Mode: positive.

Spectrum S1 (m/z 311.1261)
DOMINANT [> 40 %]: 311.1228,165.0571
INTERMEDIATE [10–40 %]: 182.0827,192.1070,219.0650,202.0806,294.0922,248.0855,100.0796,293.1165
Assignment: Tentatively Glutamyltyrosine, NC(CCC(=O)NC(Cc1ccc(O)cc1)C(=O)O)C(=O)O (C14H18N2O6, [M+H]+). tR 0.9 min.

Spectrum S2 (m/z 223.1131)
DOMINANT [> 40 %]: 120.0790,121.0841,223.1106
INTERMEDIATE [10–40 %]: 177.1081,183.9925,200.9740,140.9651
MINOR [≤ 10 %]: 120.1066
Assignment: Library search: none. Formula: undetermined. Mass differences fit CH2O2 to 177.1081. tR 1.0 min.

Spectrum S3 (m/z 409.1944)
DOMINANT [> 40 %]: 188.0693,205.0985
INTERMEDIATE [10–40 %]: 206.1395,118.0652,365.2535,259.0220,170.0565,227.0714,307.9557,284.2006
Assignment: Possibly a dimer of the ion at 205.0985. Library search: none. Formula: undetermined. tR 1.3 min.

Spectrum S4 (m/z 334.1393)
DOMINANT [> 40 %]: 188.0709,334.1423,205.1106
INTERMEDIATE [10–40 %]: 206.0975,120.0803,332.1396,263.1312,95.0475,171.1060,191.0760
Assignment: Tentatively Golotimod, NC(CCC(=O)NC(Cc1c[nH]c2ccccc12)C(=O)O)C(=O)O or a related isomer (C16H19N3O5, [M+H]+). tR 2.3 min.
Structure candidates for C16H19N3O5 [M+H]+, most likely first: Golotimod, NC(CCC(=O)NC(Cc1c[nH]c2ccccc12)C(=O)O)C(=O)O (0.29) | other (0.71)
Annotated peaks: 206.0975: C15H12N+ | 188.0709: C11H10NO2+ | 120.0803: C8H10N+

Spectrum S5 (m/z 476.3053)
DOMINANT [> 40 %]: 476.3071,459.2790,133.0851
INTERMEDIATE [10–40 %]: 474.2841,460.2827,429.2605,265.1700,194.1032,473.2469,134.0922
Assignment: Best ion formula, uncertain: C20H46NO11+. tR 2.7 min.
Annotated peaks: 476.3071: C20H46NO11+ (precursor) | 459.2790: C20H43O11+ | 194.1032: C7H16NO5+ | 133.0851: C6H13O3+

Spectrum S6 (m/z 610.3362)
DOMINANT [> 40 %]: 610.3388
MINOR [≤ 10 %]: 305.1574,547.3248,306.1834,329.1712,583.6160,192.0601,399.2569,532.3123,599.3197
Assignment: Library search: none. Ranked ion formulas (unconfirmed): C35H48NO8+, score 0.13. tR 2.9 min.

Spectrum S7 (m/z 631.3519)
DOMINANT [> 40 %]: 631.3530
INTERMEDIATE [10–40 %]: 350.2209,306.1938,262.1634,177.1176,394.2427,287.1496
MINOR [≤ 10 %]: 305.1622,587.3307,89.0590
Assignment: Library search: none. Formula: undetermined. Low-mass fragments fit 89.0590 C4H9O2+. Often a marker: 89.0590 (polyethylene glycol unit); isomers are possible. tR 2.9 min.

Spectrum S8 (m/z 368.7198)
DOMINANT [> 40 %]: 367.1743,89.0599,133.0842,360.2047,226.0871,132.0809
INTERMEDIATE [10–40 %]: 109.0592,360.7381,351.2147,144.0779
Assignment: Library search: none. Formula: undetermined. Low-mass fragments fit 89.0599 C4H9O2+. Often a marker: 89.0599 (polyethylene glycol unit); isomers are possible. tR 3.1 min.

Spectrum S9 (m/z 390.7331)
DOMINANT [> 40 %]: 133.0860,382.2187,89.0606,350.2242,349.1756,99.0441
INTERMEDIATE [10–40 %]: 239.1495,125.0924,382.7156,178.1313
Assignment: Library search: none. Formula: undetermined. Low-mass fragments fit 89.0606 C4H9O2+. Often a marker: 89.0606 (polyethylene glycol unit); isomers are possible. tR 3.1 min.

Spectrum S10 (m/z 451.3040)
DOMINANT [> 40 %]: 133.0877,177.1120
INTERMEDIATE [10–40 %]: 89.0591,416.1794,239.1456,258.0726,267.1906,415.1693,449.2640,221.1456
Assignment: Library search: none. Formula: undetermined. Low-mass fragments fit 89.0591 C4H9O2+. Often a marker: 89.0591 (polyethylene glycol unit); isomers are possible. tR 3.3 min.

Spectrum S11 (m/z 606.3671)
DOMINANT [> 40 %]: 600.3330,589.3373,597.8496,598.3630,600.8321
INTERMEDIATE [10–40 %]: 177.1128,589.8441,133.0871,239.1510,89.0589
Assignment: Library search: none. Formula: undetermined. Mass differences fit NH3 to 589.3373. Low-mass fragments fit 89.0589 C4H9O2+. Often a marker: 89.0589 (polyethylene glycol unit); isomers are possible. tR 3.3 min.

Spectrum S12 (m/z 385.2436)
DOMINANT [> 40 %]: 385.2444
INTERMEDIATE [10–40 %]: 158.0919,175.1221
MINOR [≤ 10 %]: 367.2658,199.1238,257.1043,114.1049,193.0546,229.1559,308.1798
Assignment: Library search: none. Formula: undetermined. tR 3.7 min.

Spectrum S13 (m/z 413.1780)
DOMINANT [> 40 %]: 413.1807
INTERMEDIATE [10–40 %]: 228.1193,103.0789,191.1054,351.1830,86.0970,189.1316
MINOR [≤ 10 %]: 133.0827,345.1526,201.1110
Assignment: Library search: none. Formula: undetermined. Low-mass fragments fit 86.0970 C5H12N+. Often a marker: 86.0970 (leucine or isoleucine immonium); isomers are possible. tR 3.8 min.

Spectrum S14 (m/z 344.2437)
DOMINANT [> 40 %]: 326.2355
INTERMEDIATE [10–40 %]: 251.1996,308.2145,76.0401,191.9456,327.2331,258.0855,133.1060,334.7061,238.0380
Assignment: Best ion formula, uncertain: C18H34NO5+. tR 3.9 min.
Annotated peaks: 326.2355: C18H32NO4+ | 251.1996: C16H27O2+ | 76.0401: C2H6NO2+

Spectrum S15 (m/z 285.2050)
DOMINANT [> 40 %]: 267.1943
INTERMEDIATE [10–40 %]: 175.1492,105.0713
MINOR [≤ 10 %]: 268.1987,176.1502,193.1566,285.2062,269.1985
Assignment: A weak lead: MG 13:2, C16H28O4, [M+H]+. tR 4.0 min.
Annotated peaks: 285.2062: C16H29O4+ (precursor) | 267.1943: C16H27O3+ | 193.1566: C13H21O+ | 175.1492: C13H19+ | 105.0713: C8H9+

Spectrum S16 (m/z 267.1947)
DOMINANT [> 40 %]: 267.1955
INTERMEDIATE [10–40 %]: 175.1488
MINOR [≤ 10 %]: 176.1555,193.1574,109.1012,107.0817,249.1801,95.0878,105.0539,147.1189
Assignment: Best ion formula, uncertain: C16H27O3+. tR 4.0 min.
Annotated peaks: 267.1955: C16H27O3+ (precursor) | 193.1574: C13H21O+ | 175.1488: C13H19+ | 109.1012: C8H13+ | 105.0539: C4H9O3+

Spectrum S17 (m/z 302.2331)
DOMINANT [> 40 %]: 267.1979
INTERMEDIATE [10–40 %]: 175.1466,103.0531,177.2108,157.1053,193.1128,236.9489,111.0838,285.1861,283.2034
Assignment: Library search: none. Ranked ion formulas (unconfirmed): C16H32NO4+, score 0.32. Mass differences fit H2O + NH3 to 267.1979. tR 4.1 min.

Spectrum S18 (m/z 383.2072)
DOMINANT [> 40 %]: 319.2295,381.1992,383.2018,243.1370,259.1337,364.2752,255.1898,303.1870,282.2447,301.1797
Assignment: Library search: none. Formula: undetermined. tR 4.3 min.

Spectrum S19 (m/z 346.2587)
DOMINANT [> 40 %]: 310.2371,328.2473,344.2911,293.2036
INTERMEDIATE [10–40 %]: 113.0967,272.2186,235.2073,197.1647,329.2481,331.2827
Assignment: Best ion formula, uncertain: C18H36NO5+. Much of the strong signal is not assigned to this ion. tR 4.4 min.

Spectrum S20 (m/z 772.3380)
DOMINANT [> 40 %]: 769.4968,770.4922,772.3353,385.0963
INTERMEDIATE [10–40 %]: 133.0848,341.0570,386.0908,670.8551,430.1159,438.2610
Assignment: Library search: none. Formula: undetermined. tR 4.5 min.

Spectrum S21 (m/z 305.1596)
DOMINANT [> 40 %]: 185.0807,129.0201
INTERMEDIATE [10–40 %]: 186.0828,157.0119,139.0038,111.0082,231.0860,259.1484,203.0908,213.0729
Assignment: Best ion formula, uncertain: C14H25O7+. This spectrum alone may not be enough to confirm it. tR 4.6 min.
Annotated peaks: 231.0860: C10H15O6+ | 203.0908: C9H15O5+ | 185.0807: C9H13O4+ | 157.0119: C6H5O5+ | 111.0082: C5H3O3+

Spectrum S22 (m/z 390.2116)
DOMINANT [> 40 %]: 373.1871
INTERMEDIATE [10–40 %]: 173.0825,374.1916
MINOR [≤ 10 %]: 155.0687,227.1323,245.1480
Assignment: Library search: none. Formula: undetermined. Mass differences fit NH3 to 373.1871. tR 4.6 min.

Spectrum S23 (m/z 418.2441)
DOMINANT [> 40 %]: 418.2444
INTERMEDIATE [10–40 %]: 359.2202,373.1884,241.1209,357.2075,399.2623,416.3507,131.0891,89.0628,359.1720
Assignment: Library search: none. Formula: undetermined. Mass differences fit C2H7N to 373.1884, C3H9N to 359.1720. tR 4.6 min.

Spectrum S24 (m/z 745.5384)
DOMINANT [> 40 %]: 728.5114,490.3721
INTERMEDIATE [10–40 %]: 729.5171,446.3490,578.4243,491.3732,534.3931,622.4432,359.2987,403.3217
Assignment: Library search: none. Ranked ion formulas (unconfirmed): C42H73N4O7+, score 0.13; C43H73N2O8+, score 0.13. Mass differences fit NH3 to 728.5114. tR 5.4 min.

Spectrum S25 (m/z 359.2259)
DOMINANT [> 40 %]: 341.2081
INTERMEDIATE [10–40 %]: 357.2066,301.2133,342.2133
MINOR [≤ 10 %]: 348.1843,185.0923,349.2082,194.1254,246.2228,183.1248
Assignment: Best ion formula, uncertain: C22H31O4+. A better scan would help confirm this. tR 5.5 min.
Structure candidates for C22H30O4 [M+H]+, most likely first: Canrenoic acid, CC12CCC(=O)C=C1C=CC1C2CCC2(C)C1CCC2(O)CCC(=O)O (0.08) | delta(9)-Tetrahydrocannabinolic acid, CCCCCc1cc2c(c(O)c1C(=O)O)C1C=C(C)CCC1C(C)(C)O2 (0.08) | Cannabidiolic acid, C=C(C)C1CCC(C)=CC1c1c(O)cc(CCCCC)c(C(=O)O)c1O (0.03) | other (0.81)
Annotated peaks: 341.2081: C22H29O3+ | 301.2133: C20H29O2+

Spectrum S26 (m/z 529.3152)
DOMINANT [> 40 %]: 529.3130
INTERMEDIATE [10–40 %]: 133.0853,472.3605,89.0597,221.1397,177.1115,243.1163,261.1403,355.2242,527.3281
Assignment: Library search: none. Formula: undetermined. Low-mass fragments fit 89.0597 C4H9O2+. Often a marker: 89.0597 (polyethylene glycol unit); isomers are possible. tR 5.9 min.

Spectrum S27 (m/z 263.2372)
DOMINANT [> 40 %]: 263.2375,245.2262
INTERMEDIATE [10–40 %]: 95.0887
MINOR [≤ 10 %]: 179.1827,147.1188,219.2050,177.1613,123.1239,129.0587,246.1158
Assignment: Ion C18H31O+, likely [M+H]+ of C18H30O; structure open. tR 6.1 min.

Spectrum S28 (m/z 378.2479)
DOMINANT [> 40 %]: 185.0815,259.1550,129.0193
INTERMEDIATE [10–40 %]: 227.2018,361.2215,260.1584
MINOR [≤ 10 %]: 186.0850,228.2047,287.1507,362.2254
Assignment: [M+NH4]+ of C18H32O7, probably Tributyl citrate, CCCCOC(=O)CC(O)(CC(=O)OCCCC)C(=O)OCCCC. tR 6.4 min.
Structure candidates for C18H32O7 [M+NH4]+, most likely first: Tributyl citrate, CCCCOC(=O)CC(O)(CC(=O)OCCCC)C(=O)OCCCC (0.71) | dibutyl 2-(1-butylperoxyethenyl)-2-hydroxybutanedioate, C=C(OOCCCC)C(O)(CC(=O)OCCCC)C(=O)OCCCC (0.08) | tris(2-methylpropyl) 2-hydroxypropane-1,2,3-tricarboxylate, CC(C)COC(=O)CC(O)(CC(=O)OCC(C)C)C(=O)OCC(C)C (0.07) | CCCCOC(=O)CC(O)(CC(=O)OCC(C)C)C(=O)OCCCC (0.04) | tributyl 1-hydroxypropane-1,2,3-tricarboxylate, CCCCOC(=O)CC(C(=O)OCCCC)C(O)C(=O)OCCCC (0.03) | other (0.07)
Annotated peaks: 361.2215: C18H33O7+ | 259.1550: C13H23O5+ | 227.2018: C14H27O2+ | 185.0815: C9H13O4+ | 129.0193: C5H5O4+

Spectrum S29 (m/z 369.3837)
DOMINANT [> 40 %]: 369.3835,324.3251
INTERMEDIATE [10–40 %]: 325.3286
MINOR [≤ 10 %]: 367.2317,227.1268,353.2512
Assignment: Best ion formula, uncertain: C23H49N2O+. A better scan would help confirm this. tR 6.8 min.
Structure candidates for C23H48N2O [M+H]+, most likely first: Stearamidopropyl dimethylamine, CCCCCCCCCCCCCCCCCC(=O)NCCCN(C)C (0.24) | N-[3-(dimethylamino)propyl]-16-methylheptadecanamide, CC(C)CCCCCCCCCCCCCCC(=O)NCCCN(C)C (0.12) | other (0.64)
Annotated peaks: 369.3835: C23H49N2O+ (precursor) | 324.3251: C21H42NO+

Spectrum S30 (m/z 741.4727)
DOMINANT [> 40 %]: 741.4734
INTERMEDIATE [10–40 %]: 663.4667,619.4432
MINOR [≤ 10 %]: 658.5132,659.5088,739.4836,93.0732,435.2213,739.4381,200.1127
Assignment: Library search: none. Formula: undetermined. tR 6.8 min.

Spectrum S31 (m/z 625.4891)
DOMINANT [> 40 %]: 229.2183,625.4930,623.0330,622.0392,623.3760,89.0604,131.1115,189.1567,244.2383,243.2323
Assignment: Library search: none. Formula: undetermined. Low-mass fragments fit 89.0604 C4H9O2+. Often a marker: 89.0604 (polyethylene glycol unit); isomers are possible. tR 7.1 min.

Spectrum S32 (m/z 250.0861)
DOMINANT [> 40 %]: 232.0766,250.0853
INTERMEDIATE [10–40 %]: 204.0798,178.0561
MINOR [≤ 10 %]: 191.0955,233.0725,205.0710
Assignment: Tentatively 2-Cyano-3,3-diphenylacrylic acid, N#CC(C(=O)O)=C(c1ccccc1)c1ccccc1 (C16H11NO2, [M+H]+). tR 7.4 min.
Structure candidates for C16H11NO2 [M+H]+, most likely first: 2-Cyano-3,3-diphenylacrylic acid, N#CC(C(=O)O)=C(c1ccccc1)c1ccccc1 (0.64) | other (0.36)
Annotated peaks: 250.0853: C16H12NO2+ (precursor) | 232.0766: C16H10NO+ | 204.0798: C15H10N+

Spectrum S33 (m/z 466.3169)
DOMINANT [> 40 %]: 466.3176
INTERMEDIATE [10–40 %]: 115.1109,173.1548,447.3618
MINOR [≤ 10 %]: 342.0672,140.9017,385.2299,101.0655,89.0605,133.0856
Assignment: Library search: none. Formula: undetermined. Low-mass fragments fit 89.0605 C4H9O2+. Often a marker: 89.0605 (polyethylene glycol unit); isomers are possible. tR 8.0 min.

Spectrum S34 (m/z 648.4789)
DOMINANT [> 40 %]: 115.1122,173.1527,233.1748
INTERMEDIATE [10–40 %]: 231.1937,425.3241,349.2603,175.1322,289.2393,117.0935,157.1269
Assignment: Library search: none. Ranked ion formulas (unconfirmed): C38H66NO7+, score 0.20. tR 9.1 min.

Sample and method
Source: Homo sapiens
MS platform: maXis
Preparation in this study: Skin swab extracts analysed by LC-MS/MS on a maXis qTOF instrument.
Material: skin swab extract
Data set: skin swabs
